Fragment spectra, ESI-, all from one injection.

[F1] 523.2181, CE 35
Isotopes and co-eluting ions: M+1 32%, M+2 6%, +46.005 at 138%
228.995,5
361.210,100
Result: Ion formula probably C26H35O11-. A better scan would help confirm this. Retention 41.3 min.

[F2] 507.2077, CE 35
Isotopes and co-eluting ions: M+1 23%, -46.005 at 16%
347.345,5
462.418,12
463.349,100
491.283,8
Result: Ion formula probably C22H35O13-. A better scan would help confirm this. Some main peaks are unassigned, so the spectrum may be mixed. Retention 41.4 min.

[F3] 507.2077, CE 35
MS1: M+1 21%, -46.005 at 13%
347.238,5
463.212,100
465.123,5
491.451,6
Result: Ion formula probably C22H35O13-. A better scan would help confirm this. Retention 41.4 min.

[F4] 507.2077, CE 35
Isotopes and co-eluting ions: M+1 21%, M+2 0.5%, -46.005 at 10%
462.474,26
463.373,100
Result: Ion formula probably C22H35O13-. A better scan would help confirm this. Some main peaks are unassigned, so the spectrum may be mixed. Retention 41.4 min.

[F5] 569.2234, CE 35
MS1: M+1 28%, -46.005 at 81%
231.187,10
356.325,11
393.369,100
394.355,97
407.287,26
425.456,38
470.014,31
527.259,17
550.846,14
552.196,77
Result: Ion formula probably C27H37O13-. Another ion of the same compound would help confirm this. Some main peaks are unassigned, so the spectrum may be mixed. Retention 41.4 min.

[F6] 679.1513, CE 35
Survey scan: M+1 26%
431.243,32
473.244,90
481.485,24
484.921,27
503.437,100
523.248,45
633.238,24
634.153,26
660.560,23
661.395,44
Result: Ion formula probably C30H31O18-. Some main peaks are unassigned, so the spectrum may be mixed. Retention 41.4 min.

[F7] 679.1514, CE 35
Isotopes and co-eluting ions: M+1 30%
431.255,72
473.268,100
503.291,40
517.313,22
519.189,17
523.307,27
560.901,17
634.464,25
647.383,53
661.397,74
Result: Ion formula probably C30H31O18-. Some main peaks are unassigned, so the spectrum may be mixed. Retention 41.4 min.

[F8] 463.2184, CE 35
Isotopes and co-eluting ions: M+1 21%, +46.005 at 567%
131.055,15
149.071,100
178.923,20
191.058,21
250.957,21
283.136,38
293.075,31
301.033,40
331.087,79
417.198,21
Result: Ion formula probably C21H35O11-. A better scan would help confirm this. Some main peaks are unassigned, so the spectrum may be mixed. Retention 41.5 min.

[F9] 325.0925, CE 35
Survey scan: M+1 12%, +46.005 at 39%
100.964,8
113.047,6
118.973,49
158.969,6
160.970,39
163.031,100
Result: Ion formula probably C15H17O8-. A better scan would help confirm this. Some main peaks are unassigned, so the spectrum may be mixed. Retention 41.5 min.

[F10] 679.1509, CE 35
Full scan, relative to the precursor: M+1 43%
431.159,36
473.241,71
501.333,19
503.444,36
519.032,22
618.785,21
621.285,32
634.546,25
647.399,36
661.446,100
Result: Ion formula probably C30H31O18-. Some main peaks are unassigned, so the spectrum may be mixed. Retention 41.5 min.

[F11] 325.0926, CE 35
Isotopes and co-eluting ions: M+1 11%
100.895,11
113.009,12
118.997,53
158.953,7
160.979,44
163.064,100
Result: Ion formula probably C15H17O8-. A better scan would help confirm this. Some main peaks are unassigned, so the spectrum may be mixed. Retention 41.5 min.

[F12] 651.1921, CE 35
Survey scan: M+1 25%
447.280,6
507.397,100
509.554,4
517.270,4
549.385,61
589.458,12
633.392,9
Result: Ion formula probably C30H35O16-. A better scan would help confirm this. Some main peaks are unassigned, so the spectrum may be mixed. Retention 41.5 min.

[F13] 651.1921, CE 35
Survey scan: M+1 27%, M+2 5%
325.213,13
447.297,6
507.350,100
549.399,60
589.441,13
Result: Ion formula probably C30H35O16-. A better scan would help confirm this. Some main peaks are unassigned, so the spectrum may be mixed. Retention 41.6 min.

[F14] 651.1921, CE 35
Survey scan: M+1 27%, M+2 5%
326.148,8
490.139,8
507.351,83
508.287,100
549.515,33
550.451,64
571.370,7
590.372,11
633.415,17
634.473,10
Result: Ion formula probably C30H35O16-. A better scan would help confirm this. Some main peaks are unassigned, so the spectrum may be mixed. Retention 41.6 min.

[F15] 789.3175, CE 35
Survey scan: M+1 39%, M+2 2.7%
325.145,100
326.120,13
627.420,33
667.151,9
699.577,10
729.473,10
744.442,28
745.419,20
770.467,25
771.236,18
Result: Ion formula probably C36H53O19-. Some main peaks are unassigned, so the spectrum may be mixed. Retention 41.6 min.

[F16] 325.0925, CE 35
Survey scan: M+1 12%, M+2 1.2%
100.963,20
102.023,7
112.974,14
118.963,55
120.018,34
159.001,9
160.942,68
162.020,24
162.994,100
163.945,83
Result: Ion formula probably C15H17O8-. A better scan would help confirm this. Some main peaks are unassigned, so the spectrum may be mixed. Retention 41.6 min.

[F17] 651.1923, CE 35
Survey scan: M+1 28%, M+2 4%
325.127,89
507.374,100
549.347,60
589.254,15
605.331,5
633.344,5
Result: Ion formula probably C30H35O16-. A better scan would help confirm this. Some main peaks are unassigned, so the spectrum may be mixed. Retention 41.6 min.

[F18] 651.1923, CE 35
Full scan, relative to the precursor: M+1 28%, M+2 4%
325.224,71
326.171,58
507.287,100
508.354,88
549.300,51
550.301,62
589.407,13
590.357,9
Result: Ion formula probably C30H35O16-. A better scan would help confirm this. Some main peaks are unassigned, so the spectrum may be mixed. Retention 41.6 min.

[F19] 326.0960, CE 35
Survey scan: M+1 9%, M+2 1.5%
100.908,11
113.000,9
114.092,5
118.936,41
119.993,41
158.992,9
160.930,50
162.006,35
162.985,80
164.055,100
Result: Ion formula probably C15H17O8-. What was isolated is the M+1 isotope of that ion. Retention 41.6 min.

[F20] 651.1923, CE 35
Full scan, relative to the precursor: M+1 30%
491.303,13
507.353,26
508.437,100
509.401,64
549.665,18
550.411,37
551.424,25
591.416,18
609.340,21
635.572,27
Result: Ion formula probably C30H35O16-. Some main peaks are unassigned, so the spectrum may be mixed. Retention 41.7 min.

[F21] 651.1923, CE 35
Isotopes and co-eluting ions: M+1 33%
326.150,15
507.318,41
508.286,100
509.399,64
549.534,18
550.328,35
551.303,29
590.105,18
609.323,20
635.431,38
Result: Ion formula probably C30H35O16-. A better scan would help confirm this. Some main peaks are unassigned, so the spectrum may be mixed. Retention 41.7 min.

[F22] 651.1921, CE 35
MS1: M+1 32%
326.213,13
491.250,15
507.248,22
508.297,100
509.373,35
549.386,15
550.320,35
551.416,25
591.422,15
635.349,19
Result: Ion formula probably C30H35O16-. Some main peaks are unassigned, so the spectrum may be mixed. Retention 41.7 min.

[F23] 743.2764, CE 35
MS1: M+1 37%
325.187,100 = C14H29O8-
563.498,5
585.604,6
657.510,6
683.507,13
698.343,5
699.455,14
711.396,9
713.662,5
725.442,26
Result: Ion formula probably C34H47O18-. Retention 41.7 min.

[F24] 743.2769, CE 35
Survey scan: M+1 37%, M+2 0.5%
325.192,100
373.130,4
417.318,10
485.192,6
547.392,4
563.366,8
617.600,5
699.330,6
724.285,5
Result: Ion formula probably C34H47O18-. A better scan would help confirm this. Some main peaks are unassigned, so the spectrum may be mixed. Retention 41.8 min.

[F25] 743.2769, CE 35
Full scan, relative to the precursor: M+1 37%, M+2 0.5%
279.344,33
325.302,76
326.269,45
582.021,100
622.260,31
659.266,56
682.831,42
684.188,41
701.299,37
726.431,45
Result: Ion formula probably C34H47O18-. A better scan would help confirm this. Some main peaks are unassigned, so the spectrum may be mixed. Retention 41.8 min.

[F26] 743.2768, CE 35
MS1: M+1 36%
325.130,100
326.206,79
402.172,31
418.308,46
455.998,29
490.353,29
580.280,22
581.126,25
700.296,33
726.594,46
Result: Ion formula probably C34H47O18-. A better scan would help confirm this. Retention 41.8 min.

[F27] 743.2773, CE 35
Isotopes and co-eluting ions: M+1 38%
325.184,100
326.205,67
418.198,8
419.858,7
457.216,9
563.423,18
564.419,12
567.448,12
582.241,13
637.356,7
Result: Ion formula probably C34H47O18-. A better scan would help confirm this. Retention 41.8 min.

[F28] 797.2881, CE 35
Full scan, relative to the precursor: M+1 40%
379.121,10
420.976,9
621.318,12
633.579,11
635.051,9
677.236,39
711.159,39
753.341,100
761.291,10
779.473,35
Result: Ion formula probably C37H49O19-. Some main peaks are unassigned, so the spectrum may be mixed. Retention 41.9 min.

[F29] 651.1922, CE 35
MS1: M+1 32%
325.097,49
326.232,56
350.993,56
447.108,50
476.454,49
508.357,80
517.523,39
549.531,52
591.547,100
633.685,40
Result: Ion formula probably C30H35O16-. Some main peaks are unassigned, so the spectrum may be mixed. Retention 42.0 min.

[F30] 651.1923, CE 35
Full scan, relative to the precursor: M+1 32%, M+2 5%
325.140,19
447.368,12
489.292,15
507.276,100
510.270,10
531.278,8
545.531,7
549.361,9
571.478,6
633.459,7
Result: Ion formula probably C30H35O16-. Some main peaks are unassigned, so the spectrum may be mixed. Retention 42.0 min.

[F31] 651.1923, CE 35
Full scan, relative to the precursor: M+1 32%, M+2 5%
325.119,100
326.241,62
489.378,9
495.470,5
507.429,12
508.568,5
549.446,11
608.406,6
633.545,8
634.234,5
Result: Ion formula probably C30H35O16-. A better scan would help confirm this. Some main peaks are unassigned, so the spectrum may be mixed. Retention 42.0 min.

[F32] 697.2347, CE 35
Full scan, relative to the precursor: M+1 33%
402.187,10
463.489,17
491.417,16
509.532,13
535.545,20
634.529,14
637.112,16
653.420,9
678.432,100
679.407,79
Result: Ion formula probably C32H41O17-. Some main peaks are unassigned, so the spectrum may be mixed. Retention 42.1 min.

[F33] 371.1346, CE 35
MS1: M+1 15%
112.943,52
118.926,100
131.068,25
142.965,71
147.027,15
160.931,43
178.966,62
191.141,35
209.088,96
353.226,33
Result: Ion formula probably C17H23O9-. Some main peaks are unassigned, so the spectrum may be mixed. Retention 42.1 min.

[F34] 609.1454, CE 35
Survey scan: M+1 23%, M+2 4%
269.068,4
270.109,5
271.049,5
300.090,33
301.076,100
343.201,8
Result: Ion formula probably C27H29O16-. A better scan would help confirm this. Retention 42.2 min.

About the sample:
Listed for the study as a whole: Petroselinum crispum, blank sample
Instrument: LTQ-FT (Thermo Fisher Scientific)
This injection: treatment: cultivation shelf grown, 15N labeled; organism: Petroselinum crispum; tissue: shoot
Project: LC-MS analysis of parsley
Repository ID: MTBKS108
